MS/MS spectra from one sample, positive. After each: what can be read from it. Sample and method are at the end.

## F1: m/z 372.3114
big peaks: [183.1020 [C10H15O3+], 245.2262 [C18H29+], 263.2364 [C18H31O+], 337.2727]
mid-size peaks: [123.1167, 264.2392]
small peaks: [81.0706 [C6H9+], 95.0864 [C7H11+], 97.1002, 107.0858 [C8H11+], 109.1009 [C8H13+], 121.1013, 137.0992, 137.1310, 149.1323, 151.1484 [C11H19+], 155.1432 [C10H19O+], 161.1325, 163.1465, 165.1647 [C12H21+], 175.1472, 179.1807 [C13H23+], 201.1139 [C10H17O4+], 246.2302, 338.2771, 355.2834 [C21H39O4+ (loss of NH3)]]
-> Ion C21H42NO4+, likely [M+NH4]+ of C21H38O4; structure open. Eluted at 9.4 min.

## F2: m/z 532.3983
big peaks: [319.2269 [C20H31O3+], 437.3393]
mid-size peaks: [121.1003, 438.3500 [C30H46O2+•], 455.3513 [C30H47O3+ (loss of C2H7NO2)], 497.3619 [C32H49O4+ (loss of H2O + NH3)], 532.3965 [precursor]]
small peaks: [95.0856 [C7H11+], 123.1179, 125.0966 [C8H13O+], 147.1146, 165.1284 [C11H17O+], 189.1638 [C14H21+], 197.1184 [C11H17O3+], 201.1647 [C15H21+], 301.2174 [C20H29O2+], 320.2307, 419.3217, 479.3379, 498.3723, 515.3438, 515.3758 [C32H51O5+ (loss of NH3)]]
-> Ion C32H54NO5+, likely [M+NH4]+ of C32H50O5; structure open. Eluted at 9.7 min.

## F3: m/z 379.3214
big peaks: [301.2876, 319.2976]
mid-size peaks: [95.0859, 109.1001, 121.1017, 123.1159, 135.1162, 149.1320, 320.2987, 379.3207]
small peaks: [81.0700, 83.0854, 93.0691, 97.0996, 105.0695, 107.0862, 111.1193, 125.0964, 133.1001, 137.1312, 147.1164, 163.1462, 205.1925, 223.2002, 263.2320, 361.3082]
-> Best ion formula, uncertain: C24H43O3+. This ion alone may not settle the call. Eluted at 9.5 min.

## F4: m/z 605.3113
big peaks: [217.1217, 235.1333 [C14H19O3+], 265.1578 [C17H22NaO+], 293.1539, 311.1640, 329.1755]
mid-size peaks: [294.1559, 335.1622 [C20H24NaO3+]]
small peaks: [151.1118 [C10H15O+], 218.1268, 247.1443, 266.1629, 267.1389 [C18H19O2+], 275.1398, 283.1678 [C17H24NaO2+], 312.1729, 371.1853]
-> Ion C34H46NaO8+, likely [M+Na]+ of C34H46O8; structure open. This ion alone may not settle the call. Eluted at 9.7 min.

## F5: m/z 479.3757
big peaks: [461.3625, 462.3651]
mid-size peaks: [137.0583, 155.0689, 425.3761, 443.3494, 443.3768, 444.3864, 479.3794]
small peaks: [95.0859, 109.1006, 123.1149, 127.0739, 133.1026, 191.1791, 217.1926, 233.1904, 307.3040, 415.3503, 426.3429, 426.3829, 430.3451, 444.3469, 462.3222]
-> Ion C29H51O5+, likely [M+H]+ of C29H50O5; structure open. Eluted at 9.7 min.

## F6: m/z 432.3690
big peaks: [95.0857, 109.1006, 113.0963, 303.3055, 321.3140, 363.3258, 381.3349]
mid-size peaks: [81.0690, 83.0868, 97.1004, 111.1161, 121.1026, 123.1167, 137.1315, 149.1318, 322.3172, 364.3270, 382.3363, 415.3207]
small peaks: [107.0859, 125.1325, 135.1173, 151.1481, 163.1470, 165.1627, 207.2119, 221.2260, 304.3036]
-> Ion C24H50NO5+, likely [M+NH4]+ of C24H46O5; structure open. Eluted at 9.8 min.

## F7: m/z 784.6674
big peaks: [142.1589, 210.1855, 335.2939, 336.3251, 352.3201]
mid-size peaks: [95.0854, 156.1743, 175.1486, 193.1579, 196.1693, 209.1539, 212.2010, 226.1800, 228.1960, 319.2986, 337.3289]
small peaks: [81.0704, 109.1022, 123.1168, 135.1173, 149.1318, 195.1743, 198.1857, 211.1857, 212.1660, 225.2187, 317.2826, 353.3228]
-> Fragments with one fitting formula: 156.1743 C10H22N+, 142.1589 C9H20N+, 109.1022 C8H13+, 95.0854 C7H11+, 81.0704 C6H9+. Eluted at 9.5 min.

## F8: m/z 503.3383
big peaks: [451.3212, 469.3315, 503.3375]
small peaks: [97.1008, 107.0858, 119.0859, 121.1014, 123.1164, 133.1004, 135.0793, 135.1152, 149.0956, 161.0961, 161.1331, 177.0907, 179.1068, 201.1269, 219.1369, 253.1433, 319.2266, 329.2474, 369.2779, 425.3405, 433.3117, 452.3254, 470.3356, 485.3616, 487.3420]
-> Best ion formula, uncertain: C30H47O6+. Eluted at 9.5 min.

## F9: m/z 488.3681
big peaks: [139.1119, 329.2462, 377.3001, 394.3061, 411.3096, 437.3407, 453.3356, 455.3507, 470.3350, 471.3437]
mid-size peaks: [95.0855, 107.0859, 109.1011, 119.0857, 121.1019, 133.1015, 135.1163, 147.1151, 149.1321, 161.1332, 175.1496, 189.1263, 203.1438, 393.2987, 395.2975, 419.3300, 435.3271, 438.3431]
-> Ranked ion formulas (unconfirmed): C25H50N3O6+ (score 0.54, explains 89%). Under C25H50N3O6+: main product ions: 471.3437 C25H47N2O6+, 453.3356 C25H45N2O5+, 411.3096 C24H43O5+, 394.3061 C22H40N3O3+, 393.2987 C19H41N2O6+, 377.3001 C19H41N2O5+, 329.2462 C17H33N2O4+, 203.1438 C14H19O+, 139.1119 C9H15O+, 119.0857 C9H11+, 109.1011 C8H13+, 107.0859 C8H11+, 95.0855 C7H11+. Precursor loses NH3 to 471.3437. Eluted at 9.5 min.

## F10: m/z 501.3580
big peaks: [483.3461 [C31H47O4+ (loss of H2O)], 501.3559 [precursor]]
mid-size peaks: [465.3365 [C31H45O3+ (loss of 2 H2O)], 484.3472]
small peaks: [95.0848, 109.1015 [C8H13+], 121.1015, 123.1157, 133.1011, 135.0819 [C9H11O+], 135.1190, 147.1180, 149.0958 [C10H13O+], 159.1149, 161.1342, 163.1114 [C11H15O+], 219.1369, 235.1326 [C14H19O3+], 423.3554, 441.3698, 442.3698, 449.3067 [C30H41O3+ (loss of CH8O2)], 449.3436, 466.3409, 467.3129, 467.3527, 485.3263 [C30H45O5+ (loss of CH4)], 485.3658]
-> Best ion formula, uncertain: C31H49O5+. Eluted at 9.4 min.

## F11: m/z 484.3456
big peaks: [467.3151 [C30H43O4+ (loss of NH3)]]
mid-size peaks: [191.1039, 203.1790 [C15H23+], 205.1236 [C13H17O2+], 247.1351 [C15H19O3+], 449.3057 [C30H41O3+ (loss of H2O + NH3)], 468.3235 [C30H44O4+•], 484.3412 [precursor]]
small peaks: [95.0846, 119.0848, 121.1027, 133.1008, 161.1319, 177.1615, 201.1639 [C15H21+], 205.1936, 215.1814 [C16H23+], 219.1436, 229.1188, 229.1979, 231.2082, 329.2102 [C21H29O3+], 361.2345, 421.3088, 451.3158, 451.3525, 465.3338, 466.3426]
-> Best ion formula, uncertain: C30H46NO4+. This ion alone may not settle the call. Eluted at 9.6 min.

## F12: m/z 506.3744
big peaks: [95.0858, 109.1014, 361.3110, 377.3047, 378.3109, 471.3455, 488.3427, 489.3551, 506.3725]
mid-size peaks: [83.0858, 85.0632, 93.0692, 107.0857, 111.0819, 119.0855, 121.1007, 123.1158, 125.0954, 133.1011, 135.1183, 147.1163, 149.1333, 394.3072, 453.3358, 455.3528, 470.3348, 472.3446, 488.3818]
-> Fragments with one fitting formula: 119.0855 C9H11+, 111.0819 C7H11O+, 109.1014 C8H13+, 107.0857 C8H11+, 95.0858 C7H11+, 83.0858 C6H11+. Eluted at 9.5 min.

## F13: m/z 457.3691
big peaks: [439.3558, 457.3676 [precursor]]
mid-size peaks: [237.1844 [C15H25O2+], 421.3456 [C30H45O+ (loss of 2 H2O)], 440.3603, 441.3376 [C29H45O3+ (loss of CH4)]]
small peaks: [95.0861 [C7H11+], 109.1009 [C8H13+], 121.1009, 123.1155, 147.1169, 163.1471, 167.1073 [C10H15O2+], 175.1477, 177.1633 [C13H21+], 181.1228 [C11H17O2+], 187.1483 [C14H19+], 189.1644 [C14H21+], 191.1799 [C14H23+], 201.1638 [C15H21+], 203.1797 [C15H23+], 215.1798 [C16H23+], 219.1743 [C15H23O+], 221.1902 [C15H25O+], 223.1686, 233.1892, 249.1830, 423.3250 [C29H43O2+ (loss of CH6O)]]
-> Ion C30H49O3+, likely [M+H]+ of C30H48O3; structure open. Eluted at 9.6 min.

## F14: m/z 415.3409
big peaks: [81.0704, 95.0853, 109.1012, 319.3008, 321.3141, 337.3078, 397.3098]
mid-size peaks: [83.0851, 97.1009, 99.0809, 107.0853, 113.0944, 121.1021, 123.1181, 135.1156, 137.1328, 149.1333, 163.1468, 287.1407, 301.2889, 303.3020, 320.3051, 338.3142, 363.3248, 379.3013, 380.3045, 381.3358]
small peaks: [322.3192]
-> Precursor loses H2O + NH3 to 380.3045. Fragments with one fitting formula: 137.1328 C10H17+, 109.1012 C8H13+, 107.0853 C8H11+, 97.1009 C7H13+, 95.0853 C7H11+, 83.0851 C6H11+, 81.0704 C6H9+. Eluted at 9.6 min.

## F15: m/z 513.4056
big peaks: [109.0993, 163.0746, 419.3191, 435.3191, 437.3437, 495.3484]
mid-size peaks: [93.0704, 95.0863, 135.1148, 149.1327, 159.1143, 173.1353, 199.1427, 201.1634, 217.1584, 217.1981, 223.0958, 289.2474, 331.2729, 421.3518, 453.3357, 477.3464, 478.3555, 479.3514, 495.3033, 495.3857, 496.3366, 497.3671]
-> Ion formula C32H53N2O3+; adduct and structure open. This ion alone may not settle the call. Eluted at 9.7 min.

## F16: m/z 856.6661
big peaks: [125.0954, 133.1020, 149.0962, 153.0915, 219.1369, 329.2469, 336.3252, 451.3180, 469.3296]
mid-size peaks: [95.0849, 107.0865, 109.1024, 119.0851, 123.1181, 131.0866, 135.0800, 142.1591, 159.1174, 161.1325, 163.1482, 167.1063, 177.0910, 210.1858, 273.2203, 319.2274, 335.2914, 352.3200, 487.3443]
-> Fragments with one fitting formula: 142.1591 C9H20N+, 131.0866 C10H11+, 109.1024 C8H13+, 107.0865 C8H11+. Eluted at 9.4 min.

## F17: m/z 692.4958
big peaks: [692.4949 [precursor]]
mid-size peaks: [87.0450 [C4H7O2+], 89.0600 [C4H9O2+], 91.0543 [C7H7+], 131.0692, 133.0865, 171.1748 [C11H23O+], 175.0971 [C8H15O4+], 177.1147 [C11H15NO+•]]
small peaks: [71.0864 [C5H11+], 95.0864 [C7H11+], 101.0588, 103.0757 [C5H11O2+], 113.1318, 117.0912 [C6H13O2+], 119.0852 [C9H11+], 123.0786, 173.1151, 193.1148, 201.1637 [C15H21+], 215.2005 [C13H27O2+], 219.1287, 221.1403 [C10H21O5+], 223.1302, 239.1304 [C13H19O4+], 245.1344 [C19H17+], 505.2898 [C24H43NO10+•], 505.3321]
-> Best ion formula, uncertain: C36H70NO11+. Eluted at 9.7 min.

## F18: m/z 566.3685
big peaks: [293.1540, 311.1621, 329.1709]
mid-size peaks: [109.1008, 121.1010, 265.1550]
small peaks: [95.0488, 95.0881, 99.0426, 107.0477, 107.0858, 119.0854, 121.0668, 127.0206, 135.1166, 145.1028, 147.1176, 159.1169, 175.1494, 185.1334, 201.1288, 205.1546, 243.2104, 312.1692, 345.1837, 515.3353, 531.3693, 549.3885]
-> Fragments with one fitting formula: 145.1028 C11H13+, 119.0854 C9H11+, 107.0858 C8H11+. Eluted at 9.7 min.

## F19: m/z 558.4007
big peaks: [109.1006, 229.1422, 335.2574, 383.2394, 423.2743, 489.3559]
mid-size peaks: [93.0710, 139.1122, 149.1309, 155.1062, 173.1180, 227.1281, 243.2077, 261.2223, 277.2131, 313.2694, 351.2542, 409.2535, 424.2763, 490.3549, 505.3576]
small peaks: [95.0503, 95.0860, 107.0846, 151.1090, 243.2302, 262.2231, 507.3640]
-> Fragments with one fitting formula: 95.0860 C7H11+, 95.0503 C6H7O+, 93.0710 C7H9+. Eluted at 9.5 min.

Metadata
Source given for the study: eudicotyledons
Mass spectrometer: Maxis II q-TOF
Preparation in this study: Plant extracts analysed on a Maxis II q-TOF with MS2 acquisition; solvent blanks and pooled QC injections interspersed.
Study: Various plant parts
Keywords: Euphorbia, LC-MS
